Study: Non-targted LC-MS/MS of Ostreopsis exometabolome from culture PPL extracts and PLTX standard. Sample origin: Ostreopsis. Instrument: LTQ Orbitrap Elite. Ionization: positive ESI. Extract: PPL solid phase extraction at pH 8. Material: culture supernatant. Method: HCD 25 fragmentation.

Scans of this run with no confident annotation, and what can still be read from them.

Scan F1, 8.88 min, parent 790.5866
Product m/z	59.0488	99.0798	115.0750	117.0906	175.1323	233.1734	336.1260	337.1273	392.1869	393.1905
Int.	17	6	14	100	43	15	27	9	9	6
assignment	C3H7O+	C6H11O+	C6H11O2+	C6H13O2+	C9H19O3+	C12H25O4+	-	-	-	C21H29O7+
ID: [M+NH4]+ of C39H80O14, probably CC(O)COC(C)COC(C)COC(C)COC(C)COC(C)COC(C)COC(C)COC(C)COC(C)COC(C)COC(C)COC(C)CO. Class: Organooxygen compounds.
Possible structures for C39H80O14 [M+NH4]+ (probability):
0.72 CC(O)COC(C)COC(C)COC(C)COC(C)COC(C)COC(C)COC(C)COC(C)COC(C)COC(C)COC(C)COC(C)CO
0.28 not listed

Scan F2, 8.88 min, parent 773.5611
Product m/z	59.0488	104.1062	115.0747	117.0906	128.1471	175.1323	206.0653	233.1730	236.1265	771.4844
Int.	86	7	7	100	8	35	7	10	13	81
assignment	C3H7O+	-	C6H11O2+	C6H13O2+	-	C9H19O3+	-	-	-	-
ID: [M+H]+ of C39H80O14, probably CC(O)COC(C)COC(C)COC(C)COC(C)COC(C)COC(C)COC(C)COC(C)COC(C)COC(C)COC(C)COC(C)CO. Class: Organooxygen compounds.
Possible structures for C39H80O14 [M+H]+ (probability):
0.72 CC(O)COC(C)COC(C)COC(C)COC(C)COC(C)COC(C)COC(C)COC(C)COC(C)COC(C)COC(C)COC(C)CO
0.28 not listed

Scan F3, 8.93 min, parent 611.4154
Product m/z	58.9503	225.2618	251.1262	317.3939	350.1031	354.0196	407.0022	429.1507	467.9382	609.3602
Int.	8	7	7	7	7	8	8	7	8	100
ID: Tentative composition C34H59O9+. A better scan would help confirm this.
